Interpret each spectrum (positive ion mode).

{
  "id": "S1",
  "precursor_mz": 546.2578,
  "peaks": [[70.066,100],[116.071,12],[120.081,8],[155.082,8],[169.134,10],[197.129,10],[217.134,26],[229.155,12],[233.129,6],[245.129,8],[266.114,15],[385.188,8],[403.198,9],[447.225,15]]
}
Low-mass fragments fit 169.134 C9H17N2O+, 155.082 C7H11N2O2+, 120.081 C8H10N+, 116.071 C5H10NO2+. Formula: undetermined. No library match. It comes off at 452 s.

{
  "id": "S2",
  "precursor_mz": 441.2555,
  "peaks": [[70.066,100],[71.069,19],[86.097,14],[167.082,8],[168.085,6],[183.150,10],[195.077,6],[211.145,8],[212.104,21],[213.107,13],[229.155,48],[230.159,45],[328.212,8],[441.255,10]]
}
C20H34N5O6+; most likely C20H33N5O6 as [M+H]+. No structure assigned. What was isolated is the M+1 isotope of that ion. Estimated probability 0.83. It comes off at 454 s.

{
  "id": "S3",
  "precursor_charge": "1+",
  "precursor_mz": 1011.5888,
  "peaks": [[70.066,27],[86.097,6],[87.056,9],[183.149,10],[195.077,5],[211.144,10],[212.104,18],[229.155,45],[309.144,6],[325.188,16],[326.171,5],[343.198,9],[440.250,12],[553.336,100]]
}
Low-mass fragments fit 87.056 C3H7N2O+, 86.097 C5H12N+. Formula: undetermined. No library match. It comes off at 455 s.

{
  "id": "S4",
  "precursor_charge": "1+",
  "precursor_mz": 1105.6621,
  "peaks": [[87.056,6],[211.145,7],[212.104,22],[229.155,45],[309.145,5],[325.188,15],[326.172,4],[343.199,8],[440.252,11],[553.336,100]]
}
Best ion formula, uncertain: C52H89N12O14+. Another ion of the same compound would help confirm this. Some main peaks are unassigned, so the spectrum may be mixed. It comes off at 455 s.

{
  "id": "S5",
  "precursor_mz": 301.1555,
  "peaks": [[70.066,17,"C4H8N+"],[74.024,16,"C2H4NO2+"],[86.097,28,"C5H12N+"],[130.066,37,"C9H8N+"],[130.087,12,"C6H12NO2+"],[144.081,100,"C10H10N+"],[160.076,5,"C10H10NO+"],[170.061,36,"C11H8NO+"],[211.087,10,"C13H11N2O+"],[239.082,7,"C14H11N2O2+"],[247.087,4],[265.098,4],[283.108,57],[301.155,37,"C17H21N2O3+ precursor"]]
}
Ion formula C17H21N2O3+; adduct and structure open. A better scan would help confirm this. Estimated probability 0.95. It comes off at 457 s.

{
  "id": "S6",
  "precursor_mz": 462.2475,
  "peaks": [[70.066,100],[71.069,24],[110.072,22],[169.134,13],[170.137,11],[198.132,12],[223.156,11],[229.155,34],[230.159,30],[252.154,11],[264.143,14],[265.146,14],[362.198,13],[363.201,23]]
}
Low-mass fragments fit 169.134 C9H17N2O+, 110.072 C5H8N3+. Possible markers: 110.072 (histidine immonium). Formula: undetermined. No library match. It comes off at 460 s.

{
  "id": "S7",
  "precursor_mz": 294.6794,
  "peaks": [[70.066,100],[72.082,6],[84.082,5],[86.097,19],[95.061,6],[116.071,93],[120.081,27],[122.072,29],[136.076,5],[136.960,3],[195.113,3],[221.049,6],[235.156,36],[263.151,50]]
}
Low-mass fragments fit 86.097 C5H12N+, 84.082 C5H10N+. Possible markers: 86.097 (leucine or isoleucine immonium). Formula: undetermined. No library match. It comes off at 463 s.

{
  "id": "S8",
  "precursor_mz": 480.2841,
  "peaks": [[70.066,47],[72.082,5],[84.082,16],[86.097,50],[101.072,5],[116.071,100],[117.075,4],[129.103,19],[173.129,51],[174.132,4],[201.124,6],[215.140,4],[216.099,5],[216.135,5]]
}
Low-mass fragments fit 173.129 C8H17N2O2+, 129.103 C6H13N2O+, 116.071 C5H10NO2+, 101.072 C4H9N2O+, 86.097 C5H12N+, 84.082 C5H10N+. Possible markers: 86.097 (leucine or isoleucine immonium), 84.082 (lysine or pipecolate immonium). Formula: undetermined. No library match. It comes off at 471 s.

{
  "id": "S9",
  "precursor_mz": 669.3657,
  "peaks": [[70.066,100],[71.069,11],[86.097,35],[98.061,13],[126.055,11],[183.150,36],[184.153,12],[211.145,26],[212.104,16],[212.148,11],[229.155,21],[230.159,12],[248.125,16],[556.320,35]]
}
Low-mass fragments fit 126.055 C6H8NO2+, 98.061 C5H8NO+, 86.097 C5H12N+. Possible markers: 86.097 (leucine or isoleucine immonium). Formula: undetermined. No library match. It comes off at 472 s.

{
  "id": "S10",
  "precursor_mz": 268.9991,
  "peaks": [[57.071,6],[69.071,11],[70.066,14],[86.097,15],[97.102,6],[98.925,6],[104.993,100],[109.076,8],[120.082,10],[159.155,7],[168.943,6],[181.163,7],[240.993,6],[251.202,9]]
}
Formula: undetermined. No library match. It comes off at 475 s.

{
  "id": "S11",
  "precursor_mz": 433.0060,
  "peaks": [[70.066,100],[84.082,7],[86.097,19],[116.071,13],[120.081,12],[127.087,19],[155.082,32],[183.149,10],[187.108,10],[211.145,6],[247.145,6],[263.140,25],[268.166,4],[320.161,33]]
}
Low-mass fragments fit 155.082 C7H11N2O2+, 127.087 C6H11N2O+, 120.081 C8H10N+, 116.071 C5H10NO2+, 86.097 C5H12N+, 84.082 C5H10N+. Possible markers: 86.097 (leucine or isoleucine immonium). Formula: undetermined. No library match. It comes off at 476 s.

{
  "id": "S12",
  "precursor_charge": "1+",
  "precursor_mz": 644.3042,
  "peaks": [[70.066,100,"C4H8N+"],[125.072,29,"C6H9N2O+"],[130.066,5,"C9H8N+"],[159.092,22,"C10H11N2+"],[170.061,5,"C11H8NO+"],[228.135,5,"C10H18N3O3+"],[229.118,5],[244.093,16],[256.145,39,"C15H18N3O+"],[284.140,30,"C16H18N3O2+"],[285.089,5],[344.183,14,"C15H26N3O6+"],[399.169,22,"C20H23N4O5+"],[644.304,32,"C30H42N7O9+ precursor"]]
}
C30H42N7O9+; most likely C30H41N7O9 as [M+H]+. No structure assigned. Estimated probability 0.88. It comes off at 477 s.
Possible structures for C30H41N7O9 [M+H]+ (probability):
  CC(C)C(NC(=O)C(CCC(N)=O)NC(=O)C(CC(=O)O)NC(=O)C(Cc1c[nH]c2ccccc12)NC(=O)C1CCCN1)C(=O)O (in silico): 19%
  none of these: 81%

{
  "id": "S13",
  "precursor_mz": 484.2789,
  "peaks": [[70.066,79,"C4H8N+"],[72.082,35,"C4H10N+"],[86.097,3],[133.061,8,"C4H9N2O3+"],[213.088,11,"C9H13N2O4+"],[217.134,4,"C13H17N2O+"],[230.114,100,"C9H16N3O4+"],[329.183,5,"C14H25N4O5+"]]
}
C22H38N5O7+; most likely C22H37N5O7 as [M+H]+. No structure assigned. Another ion of the same compound would help confirm this. Estimated probability 0.87. It comes off at 477 s.

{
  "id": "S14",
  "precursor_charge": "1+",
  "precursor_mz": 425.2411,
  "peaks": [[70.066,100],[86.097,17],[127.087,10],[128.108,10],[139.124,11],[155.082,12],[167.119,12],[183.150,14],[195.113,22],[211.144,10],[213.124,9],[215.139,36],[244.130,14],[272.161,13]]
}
Low-mass fragments fit 167.119 C9H15N2O+, 155.082 C7H11N2O2+, 139.124 C8H15N2+, 128.108 C7H14NO+, 127.087 C6H11N2O+, 86.097 C5H12N+. Possible markers: 86.097 (leucine or isoleucine immonium). Formula: undetermined. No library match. It comes off at 480 s.

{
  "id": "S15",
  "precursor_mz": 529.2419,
  "peaks": [[70.066,51,"C4H8N+"],[72.082,7,"C4H10N+"],[84.045,14,"C4H6NO+"],[86.097,9,"C5H12N+"],[101.071,14,"C4H9N2O+"],[130.065,42,"C9H8N+"],[170.061,8,"C11H8NO+"],[239.114,17],[267.110,22,"C11H15N4O4+"],[284.103,100,"C15H14N3O3+"],[301.131,22,"C15H17N4O3+"],[302.151,8,"C16H20N3O3+"],[412.163,14,"C20H22N5O5+"],[497.208,7]]
}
C25H33N6O7+; most likely C25H32N6O7 as [M+H]+. No structure assigned. Estimated probability 0.89. It comes off at 481 s.

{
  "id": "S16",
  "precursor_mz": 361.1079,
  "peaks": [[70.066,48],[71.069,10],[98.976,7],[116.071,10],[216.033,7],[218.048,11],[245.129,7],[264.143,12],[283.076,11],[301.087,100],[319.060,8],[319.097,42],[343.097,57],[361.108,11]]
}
Neutral losses: H2O to 343.097, C2H2O to 319.097, C2H4O2 to 301.087. Low-mass fragments fit 116.071 C5H10NO2+. Formula: undetermined. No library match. It comes off at 489 s.

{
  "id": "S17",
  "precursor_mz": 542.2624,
  "peaks": [[70.066,100,"C4H8N+"],[86.097,26,"C5H12N+"],[120.081,24,"C8H10N+"],[141.103,25,"C7H13N2O+"],[169.098,32,"C8H13N2O2+"],[183.150,23,"C10H19N2O+"],[184.153,17],[211.145,20,"C11H19N2O2+"],[217.134,13,"C13H17N2O+"],[227.103,16,"C10H15N2O4+"],[245.130,12,"C14H17N2O2+"],[428.259,14],[429.262,29],[542.262,15,"C27H36N5O7+ precursor"]]
}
Best ion formula, uncertain: C27H36N5O7+. Another ion of the same compound would help confirm this. Estimated probability 0.60. It comes off at 489 s.

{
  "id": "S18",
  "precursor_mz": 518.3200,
  "peaks": [[70.066,17,"C4H8N+"],[72.082,42,"C4H10N+"],[86.097,45,"C5H12N+"],[173.129,27,"C8H17N2O2+"],[185.165,30,"C10H21N2O+"],[201.124,20,"C9H17N2O3+"],[213.160,32,"C11H21N2O2+"],[282.182,30,"C14H24N3O3+"],[288.157,7,"C12H22N3O5+"],[300.193,16,"C14H26N3O4+"],[306.107,72,"C11H18N2O8+•"],[373.187,15,"C18H29O8+"],[395.266,7],[419.191,100]]
}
C23H44N5O8+; most likely C23H43N5O8 as [M+H]+. No structure assigned. Estimated probability 0.92. It comes off at 492 s.

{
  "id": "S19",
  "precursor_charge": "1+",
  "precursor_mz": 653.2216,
  "peaks": [[70.066,23,"C4H8N+"],[97.029,13,"C5H5O2+"],[164.094,100,"C7H10N5+"],[244.130,4],[278.125,15],[296.136,38],[314.172,4],[358.092,18],[490.134,12]]
}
Tentatively CN(C)c1ncnc2c1ncn2C1OC(COP(=O)(O)OCC2OC(n3cnc4c(N(C)C)ncnc43)C(O)C2O)C(O)C1O or a related isomer (C24H33N10O10P, [M+H]+). Likely class: Purine nucleotides. Estimated probability 0.50. It comes off at 497 s.
Possible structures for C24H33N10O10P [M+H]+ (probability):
  CN(C)c1ncnc2c1ncn2C1OC(COP(=O)(O)OCC2OC(n3cnc4c(N(C)C)ncnc43)C(O)C2O)C(O)C1O: 35%
  CN(C)c1ncnc2c1ncn2C1OC(COP(=O)(O)OC2C(CO)OC(n3cnc4c(N(C)C)ncnc43)C2O)C(O)C1O (in silico): 5%
  CN(C)c1ncnc2c1ncn2C1OC(COP(=O)(O)OC2C(O)C(CO)OC2n2cnc3c(N(C)C)ncnc32)C(O)C1O (in silico): 5%
  none of these: 55%

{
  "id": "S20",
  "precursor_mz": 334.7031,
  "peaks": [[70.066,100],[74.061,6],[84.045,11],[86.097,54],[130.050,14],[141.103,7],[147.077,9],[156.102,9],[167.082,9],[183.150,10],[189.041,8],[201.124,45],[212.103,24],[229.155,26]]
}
Low-mass fragments fit 130.050 C5H8NO3+, 86.097 C5H12N+, 84.045 C4H6NO+. Possible markers: 86.097 (leucine or isoleucine immonium). Formula: undetermined. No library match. It comes off at 499 s.

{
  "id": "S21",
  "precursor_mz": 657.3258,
  "peaks": [[70.066,22,"C4H8N+"],[86.097,4,"C5H12N+"],[130.066,3,"C9H8N+"],[171.092,3,"C11H11N2+"],[199.088,4,"C12H11N2O+"],[274.153,4,"C13H21N3NaO2+"],[296.139,3],[316.164,4],[362.168,3,"C13H24N5O7+"],[459.222,14],[556.276,33,"C26H39N5NaO7+"],[565.263,4],[595.324,16,"C29H44N6NaO6+"],[657.323,100,"C30H46N6NaO9+ precursor"]]
}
C30H46N6NaO9+; most likely C30H46N6O9 as [M+Na]+. No structure assigned. Likely class: Polypeptides. Estimated probability 0.84. It comes off at 500 s.

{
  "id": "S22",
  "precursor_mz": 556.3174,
  "peaks": [[70.066,100,"C4H8N+"],[72.082,17,"C4H10N+"],[86.097,18,"C5H12N+"],[120.081,7,"C8H10N+"],[169.134,8,"C9H17N2O+"],[183.150,18,"C10H19N2O+"],[211.145,23,"C11H19N2O2+"],[213.087,14,"C9H13N2O4+"],[245.113,19,"C10H17N2O5+"],[246.118,10],[247.112,62,"C10H19N2O3S+"],[310.213,7,"C16H28N3O3+"],[344.182,43,"C15H26N3O6+"],[556.324,10,"C26H46N5O6S+ precursor"]]
}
Best ion formula, uncertain: C26H46N5O6S+. Estimated probability 0.57. It comes off at 501 s.

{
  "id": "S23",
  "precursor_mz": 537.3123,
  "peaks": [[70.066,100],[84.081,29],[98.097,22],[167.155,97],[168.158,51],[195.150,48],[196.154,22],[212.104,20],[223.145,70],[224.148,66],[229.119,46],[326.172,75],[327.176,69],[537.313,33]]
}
Low-mass fragments fit 167.155 C10H19N2+, 98.097 C6H12N+, 84.081 C5H10N+. Possible markers: 84.081 (lysine or pipecolate immonium). Formula: undetermined. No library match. It comes off at 501 s.

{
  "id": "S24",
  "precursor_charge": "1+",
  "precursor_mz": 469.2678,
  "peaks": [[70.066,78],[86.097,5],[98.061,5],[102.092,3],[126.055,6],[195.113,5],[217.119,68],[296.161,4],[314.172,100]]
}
Low-mass fragments fit 126.055 C6H8NO2+, 98.061 C5H8NO+. Formula: undetermined. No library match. It comes off at 502 s.

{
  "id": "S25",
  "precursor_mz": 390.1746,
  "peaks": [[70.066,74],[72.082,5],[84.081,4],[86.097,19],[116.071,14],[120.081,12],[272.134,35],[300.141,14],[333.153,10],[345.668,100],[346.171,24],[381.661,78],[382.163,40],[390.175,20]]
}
Low-mass fragments fit 120.081 C8H10N+, 116.071 C5H10NO2+, 86.097 C5H12N+. Possible markers: 86.097 (leucine or isoleucine immonium). Formula: undetermined. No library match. It comes off at 505 s.

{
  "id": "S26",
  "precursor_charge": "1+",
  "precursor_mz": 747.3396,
  "peaks": [[70.066,100,"C4H8N+"],[84.082,12,"C5H10N+"],[129.103,17,"C6H13N2O+"],[147.113,6,"C6H15N2O2+"],[171.113,4],[217.135,4,"C13H17N2O+"],[226.156,12,"C11H20N3O2+"],[244.166,35,"C11H22N3O3+"],[271.826,3],[308.966,3],[357.113,12],[525.021,4],[555.697,3],[747.340,13,"C35H51N6O10S+ precursor"]]
}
Best ion formula, uncertain: C35H51N6O10S+. Estimated probability 0.59. It comes off at 506 s.

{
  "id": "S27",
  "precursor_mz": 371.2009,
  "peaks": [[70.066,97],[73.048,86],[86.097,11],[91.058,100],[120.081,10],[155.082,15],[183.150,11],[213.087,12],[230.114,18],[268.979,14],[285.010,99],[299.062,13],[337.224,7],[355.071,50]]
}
Low-mass fragments fit 155.082 C7H11N2O2+, 120.081 C8H10N+, 86.097 C5H12N+. Formula: undetermined. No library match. It comes off at 507 s.

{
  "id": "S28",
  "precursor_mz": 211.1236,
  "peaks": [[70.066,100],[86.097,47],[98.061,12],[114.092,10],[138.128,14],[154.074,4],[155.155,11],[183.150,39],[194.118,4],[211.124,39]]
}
C14H15N2+; most likely C14H14N2 as [M+H]+. No structure assigned. It comes off at 509 s.

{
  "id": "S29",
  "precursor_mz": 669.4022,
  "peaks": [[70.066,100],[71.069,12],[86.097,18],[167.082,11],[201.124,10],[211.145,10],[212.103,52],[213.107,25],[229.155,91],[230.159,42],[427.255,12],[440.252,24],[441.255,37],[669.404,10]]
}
C31H54N7O9+; most likely C31H53N7O9 as [M+H]+. No structure assigned. What was isolated is the M+1 isotope of that ion. Estimated probability 0.74. It comes off at 511 s.

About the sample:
Organism: Bacillus amyloliquefaciens
MS platform: Q Exactive
Preparation in this study: Strains cultured, extracted and analyzed by LC-MS/MS on a Q Exactive.
Strain: GZYCT-4
Project: Tiny Earth JGI strains Batch 1
Tags: Tiny Earth, JGI, Antibiotic Discovery
MassIVE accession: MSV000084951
